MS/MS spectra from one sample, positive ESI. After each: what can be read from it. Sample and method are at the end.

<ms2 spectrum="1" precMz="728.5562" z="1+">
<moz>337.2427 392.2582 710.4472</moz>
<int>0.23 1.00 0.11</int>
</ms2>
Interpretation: Tentatively the lipid PE O-36:3 (C41H78NO7P, [M+H]+). A better scan would help confirm this. It comes off at 22.2 min.

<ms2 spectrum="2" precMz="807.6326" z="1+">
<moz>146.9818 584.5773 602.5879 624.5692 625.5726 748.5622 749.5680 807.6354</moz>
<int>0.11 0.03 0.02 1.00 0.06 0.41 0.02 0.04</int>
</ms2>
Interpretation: Neutral losses: C3H9N to 748.5622. Tentatively the lipid SM 40:2;O2 (C45H89N2O6P, [M+Na]+). It comes off at 22.2 min.

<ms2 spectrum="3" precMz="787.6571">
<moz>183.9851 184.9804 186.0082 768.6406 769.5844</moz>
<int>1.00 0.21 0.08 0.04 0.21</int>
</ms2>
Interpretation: Ion formula probably C45H90N2O6P+. What was isolated is the M+2 isotope of that ion. It comes off at 22.3 min.

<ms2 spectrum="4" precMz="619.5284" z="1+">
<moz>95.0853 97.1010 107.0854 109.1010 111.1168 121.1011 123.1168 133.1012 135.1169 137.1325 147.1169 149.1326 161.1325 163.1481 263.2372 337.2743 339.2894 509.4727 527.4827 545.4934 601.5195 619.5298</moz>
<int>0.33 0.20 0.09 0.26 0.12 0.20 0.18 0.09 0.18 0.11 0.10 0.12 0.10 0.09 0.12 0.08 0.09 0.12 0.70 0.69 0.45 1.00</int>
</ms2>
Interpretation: Neutral losses: H2O to 601.5195. C39H71O5+; most likely C39H70O5 as [M+H]+. No structure assigned. It comes off at 22.4 min.

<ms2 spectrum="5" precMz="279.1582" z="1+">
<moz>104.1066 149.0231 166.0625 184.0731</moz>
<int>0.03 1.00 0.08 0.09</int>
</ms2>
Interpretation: [M+H]+ of C16H22O4; a weak lead is Dibutyl phthalate, CCCCOC(=O)c1ccccc1C(=O)OCCCC or something close to it. Likely class: Benzene and substituted derivatives. It comes off at 22.4 min.
Possible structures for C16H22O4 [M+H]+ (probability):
  Dibutyl phthalate, CCCCOC(=O)c1ccccc1C(=O)OCCCC: 0.51
  Diisobutyl phthalate, CC(C)COC(=O)c1ccccc1C(=O)OCC(C)C: 0.07
  MEHP, CCCCC(CC)COC(=O)c1ccccc1C(=O)O: 0.05
  none of these: 0.37

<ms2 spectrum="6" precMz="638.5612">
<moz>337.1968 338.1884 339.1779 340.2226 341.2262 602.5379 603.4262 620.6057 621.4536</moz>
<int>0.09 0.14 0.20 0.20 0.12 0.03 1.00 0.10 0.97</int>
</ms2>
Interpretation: Ion formula probably C39H74NO5+. What was isolated is the M+2 isotope of that ion. It comes off at 22.5 min.

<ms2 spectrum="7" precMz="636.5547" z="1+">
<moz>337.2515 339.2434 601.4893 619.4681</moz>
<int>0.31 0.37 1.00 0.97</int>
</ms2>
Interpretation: Ion formula probably C39H74NO5+. A better scan would help confirm this. Some main peaks are unassigned, so the spectrum may be mixed. It comes off at 22.5 min.

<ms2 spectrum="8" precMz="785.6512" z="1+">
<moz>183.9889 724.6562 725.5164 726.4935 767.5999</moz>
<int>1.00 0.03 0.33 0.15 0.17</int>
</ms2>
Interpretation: Ion formula probably C45H90N2O6P+. A better scan would help confirm this. It comes off at 22.5 min.

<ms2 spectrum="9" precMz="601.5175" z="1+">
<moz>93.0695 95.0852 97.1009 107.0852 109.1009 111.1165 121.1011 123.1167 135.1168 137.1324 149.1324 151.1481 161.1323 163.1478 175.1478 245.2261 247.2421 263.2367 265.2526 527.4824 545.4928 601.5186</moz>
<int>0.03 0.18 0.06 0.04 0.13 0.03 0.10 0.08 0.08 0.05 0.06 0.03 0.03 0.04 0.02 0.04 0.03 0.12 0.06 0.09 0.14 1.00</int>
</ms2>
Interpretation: Fragment formulas: 545.4928 C36H65O3+, 263.2367 C18H31O+, 109.1009 C8H13+, 95.0852 C7H11+. Ion formula probably C39H69O4+. It comes off at 22.5 min.

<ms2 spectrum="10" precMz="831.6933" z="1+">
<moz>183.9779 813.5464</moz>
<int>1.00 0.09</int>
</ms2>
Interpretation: Ion formula probably C47H96N2O7P+. A better scan would help confirm this. It comes off at 22.5 min.

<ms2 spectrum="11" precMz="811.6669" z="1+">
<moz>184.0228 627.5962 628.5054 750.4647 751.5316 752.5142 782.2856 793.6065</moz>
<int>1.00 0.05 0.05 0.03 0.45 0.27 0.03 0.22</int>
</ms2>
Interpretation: Ion formula probably C47H92N2O6P+. A better scan would help confirm this. It comes off at 22.6 min.

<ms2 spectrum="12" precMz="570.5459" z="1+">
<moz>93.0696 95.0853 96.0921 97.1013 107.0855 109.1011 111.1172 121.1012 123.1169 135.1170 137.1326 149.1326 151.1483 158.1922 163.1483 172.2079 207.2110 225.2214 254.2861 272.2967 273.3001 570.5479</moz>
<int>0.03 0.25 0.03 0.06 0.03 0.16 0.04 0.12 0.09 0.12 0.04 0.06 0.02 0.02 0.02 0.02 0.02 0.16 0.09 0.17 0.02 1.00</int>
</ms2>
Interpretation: Ion formula probably C35H72NO4+. A better scan would help confirm this. It comes off at 22.6 min.

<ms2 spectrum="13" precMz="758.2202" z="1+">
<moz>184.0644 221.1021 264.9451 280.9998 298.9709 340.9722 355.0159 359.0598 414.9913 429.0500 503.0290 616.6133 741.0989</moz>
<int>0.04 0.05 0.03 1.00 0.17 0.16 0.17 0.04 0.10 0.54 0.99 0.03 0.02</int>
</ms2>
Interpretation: Reads as siloxane background ion. A better scan would help confirm this. It comes off at 22.6 min.

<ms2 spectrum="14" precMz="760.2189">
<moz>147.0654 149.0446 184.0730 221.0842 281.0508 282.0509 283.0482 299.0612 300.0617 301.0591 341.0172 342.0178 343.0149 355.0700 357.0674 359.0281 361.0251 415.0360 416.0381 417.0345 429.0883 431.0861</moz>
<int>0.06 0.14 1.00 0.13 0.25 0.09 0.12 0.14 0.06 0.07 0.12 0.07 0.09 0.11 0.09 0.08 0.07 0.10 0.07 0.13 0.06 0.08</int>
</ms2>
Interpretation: Small ions: 149.0446 C5H9O5+, 147.0654 C6H11O4+. No confident formula. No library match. It comes off at 22.6 min.

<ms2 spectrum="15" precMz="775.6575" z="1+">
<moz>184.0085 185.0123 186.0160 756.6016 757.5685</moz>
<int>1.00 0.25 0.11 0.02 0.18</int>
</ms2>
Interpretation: Ion formula probably C44H90N2O6P+. What was isolated is the M+2 isotope of that ion. It comes off at 22.7 min.

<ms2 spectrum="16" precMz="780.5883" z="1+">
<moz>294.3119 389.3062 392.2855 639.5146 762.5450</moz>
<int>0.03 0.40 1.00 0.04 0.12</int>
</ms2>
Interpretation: Ion formula probably C45H83NO7P+. A better scan would help confirm this. It comes off at 22.7 min.

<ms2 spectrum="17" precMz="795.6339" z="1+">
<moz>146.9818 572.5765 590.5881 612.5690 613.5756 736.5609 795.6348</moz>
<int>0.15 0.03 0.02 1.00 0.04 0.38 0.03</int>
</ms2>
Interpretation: Neutral losses: C3H9N to 736.5609. C44H89N2NaO6P+; most likely C44H89N2O6P as [M+Na]+. No structure assigned. Likely class: Sphingolipids. It comes off at 22.7 min.

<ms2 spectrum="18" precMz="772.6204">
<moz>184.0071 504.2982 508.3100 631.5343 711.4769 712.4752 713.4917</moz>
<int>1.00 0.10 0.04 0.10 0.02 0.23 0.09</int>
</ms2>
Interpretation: Ion formula probably C44H87NO7P+. A better scan would help confirm this. It comes off at 22.7 min.

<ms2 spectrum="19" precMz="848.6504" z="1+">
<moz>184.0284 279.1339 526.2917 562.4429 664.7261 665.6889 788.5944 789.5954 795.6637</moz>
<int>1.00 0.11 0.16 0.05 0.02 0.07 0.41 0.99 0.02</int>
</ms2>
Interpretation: C50H91NO7P+; most likely C50H90NO7P as [M+H]+. No structure assigned. A better scan would help confirm this. It comes off at 22.7 min.

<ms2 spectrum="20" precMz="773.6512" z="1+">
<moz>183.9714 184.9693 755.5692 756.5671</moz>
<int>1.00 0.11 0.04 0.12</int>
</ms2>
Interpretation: Ion formula probably C44H90N2O6P+. Some main peaks are unassigned, so the spectrum may be mixed. It comes off at 22.8 min.

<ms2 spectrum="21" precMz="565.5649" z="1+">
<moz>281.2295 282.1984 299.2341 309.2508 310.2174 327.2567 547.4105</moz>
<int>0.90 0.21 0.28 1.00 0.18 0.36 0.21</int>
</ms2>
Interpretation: Composition C36H73N2O2+; not identified further. A better scan would help confirm this. It comes off at 22.8 min.

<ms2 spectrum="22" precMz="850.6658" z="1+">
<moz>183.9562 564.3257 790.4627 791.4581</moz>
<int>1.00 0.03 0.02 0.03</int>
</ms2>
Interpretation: Probably PC 42:3, C50H94NO8P, as [M+H-H2O]+. It comes off at 22.9 min.

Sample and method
Species: Homo sapiens
Acquired on: LTQ Velos ETD
Run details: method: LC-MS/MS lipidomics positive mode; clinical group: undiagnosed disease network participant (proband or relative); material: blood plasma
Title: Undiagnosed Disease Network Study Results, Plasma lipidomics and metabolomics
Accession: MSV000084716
